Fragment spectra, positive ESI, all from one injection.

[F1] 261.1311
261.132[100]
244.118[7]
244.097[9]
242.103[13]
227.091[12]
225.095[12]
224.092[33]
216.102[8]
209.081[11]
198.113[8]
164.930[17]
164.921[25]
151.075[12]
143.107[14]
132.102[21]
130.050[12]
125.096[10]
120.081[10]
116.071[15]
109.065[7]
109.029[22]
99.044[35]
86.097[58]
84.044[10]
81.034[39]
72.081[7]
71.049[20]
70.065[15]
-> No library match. No confident formula. Fragments with one fitting formula: 132.102 C6H14NO2+, 125.096 C8H13O+, 120.081 C8H10N+, 116.071 C5H10NO2+, 109.065 C7H9O+, 86.097 C5H12N+, 84.044 C4H6NO+, 81.034 C5H5O+, 72.081 C4H10N+, 71.049 C4H7O+, 70.065 C4H8N+. It comes off at 60 s.

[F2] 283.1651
283.165[100] "C14H23N2O4+ precursor"
239.149[4]
238.071[2]
184.116[2]
183.113[20] "C9H15N2O2+ (C5H8O2 lost)"
164.070[1]
142.050[4] "C6H8NO3+ (C8H15NO lost)"
140.071[1]
133.086[3]
114.055[1] "C5H8NO2+ (C9H15NO2 lost)"
101.060[6] "C5H9O2+ (C9H14N2O2 lost)"
89.060[3]
83.060[15] "C4H7N2+"
55.055[4] "C4H7+"
-> Best ion formula, uncertain: C14H23N2O4+. Another ion of the same compound would help confirm this. Estimated probability 0.75. It comes off at 60 s.

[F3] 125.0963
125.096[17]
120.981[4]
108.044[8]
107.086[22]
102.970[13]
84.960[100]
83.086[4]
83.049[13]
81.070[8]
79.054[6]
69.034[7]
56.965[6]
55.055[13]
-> C8H13O+; most likely C8H12O as [M+H]+. No structure assigned. Much of the strong signal is not assigned to this ion. It comes off at 61 s.

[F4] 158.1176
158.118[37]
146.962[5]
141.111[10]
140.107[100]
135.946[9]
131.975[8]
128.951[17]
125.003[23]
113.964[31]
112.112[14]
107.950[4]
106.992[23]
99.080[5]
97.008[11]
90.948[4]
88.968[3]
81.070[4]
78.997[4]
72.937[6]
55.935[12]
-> Ion formula C8H16NO2+; adduct and structure open. It comes off at 61 s.

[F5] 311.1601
311.160[100] "C15H23N2O5+ precursor"
212.112[8]
211.108[69] "C10H15N2O3+ (C5H8O2 lost)"
196.069[4]
195.066[42] "C10H11O4+ (C5H12N2O lost)"
119.090[3]
118.086[76] "C5H12NO2+ (C10H11NO3 lost)"
111.055[44] "C5H7N2O+"
101.060[43] "C5H9O2+"
100.076[6] "C5H10NO+"
83.049[6] "C5H7O+"
55.055[11] "C4H7+"
-> Best ion formula, uncertain: C15H23N2O5+. This scan alone may not settle the call. Estimated probability 0.72. It comes off at 61 s.

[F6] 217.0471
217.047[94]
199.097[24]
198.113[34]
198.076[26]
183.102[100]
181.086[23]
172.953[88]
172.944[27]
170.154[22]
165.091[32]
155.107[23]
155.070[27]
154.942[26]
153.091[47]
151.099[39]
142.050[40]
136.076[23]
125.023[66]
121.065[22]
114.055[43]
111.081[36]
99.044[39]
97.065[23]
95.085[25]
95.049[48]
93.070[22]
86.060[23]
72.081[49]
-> Best ion formula, uncertain: C10H10NaO4+. Another ion of the same compound would help confirm this. Much of the strong signal is not assigned to this ion. It comes off at 62 s.

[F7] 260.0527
260.053[80] "C11H11NNaO5+ precursor"
243.032[10]
242.102[24]
225.095[11]
224.092[100]
216.032[9]
207.065[12] "C11H11O4+ (NNaO lost)"
173.048[10]
143.107[27]
132.102[17]
127.039[12] "C6H7O3+ (C5H4NNaO2 lost)"
125.096[12]
116.071[34]
114.055[11] "C5H8NO2+ (C6H3NaO3 lost)"
109.029[95] "C6H5O2+ (C5H6NNaO3 lost)"
107.086[11] "C8H11+ (C3NNaO5 lost)"
99.044[47] "C5H7O2+ (C6H4NNaO3 lost)"
98.984[9]
97.065[11] "C6H9O+ (C5H2NNaO4 lost)"
91.888[10]
86.097[36]
85.029[11] "C4H5O2+ (C7H6NNaO3 lost)"
84.044[8] "C4H6NO+ (C7H5NaO4 lost)"
81.034[35] "C5H5O+ (C6H6NNaO4 lost)"
72.081[12]
71.049[16] "C4H7O+ (C7H4NNaO4 lost)"
70.065[32] "C4H8N+ (C7H3NaO5 lost)"
69.034[14] "C4H5O+ (C7H6NNaO4 lost)"
-> Ion formula C11H11NNaO5+; adduct and structure open. Class: Carboxylic acids and derivatives. Another ion of the same compound would help confirm this. Estimated probability 0.98. It comes off at 62 s.

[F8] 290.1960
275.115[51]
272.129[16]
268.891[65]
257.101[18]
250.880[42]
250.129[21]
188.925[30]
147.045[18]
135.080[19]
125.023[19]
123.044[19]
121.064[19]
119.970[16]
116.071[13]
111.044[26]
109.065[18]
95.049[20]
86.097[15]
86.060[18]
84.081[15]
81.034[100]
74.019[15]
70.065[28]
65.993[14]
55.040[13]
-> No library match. No confident formula. Fragments with one fitting formula: 116.071 C5H10NO2+, 86.097 C5H12N+, 86.060 C4H8NO+, 84.081 C5H10N+, 81.034 C5H5O+, 70.065 C4H8N+. It comes off at 62 s.

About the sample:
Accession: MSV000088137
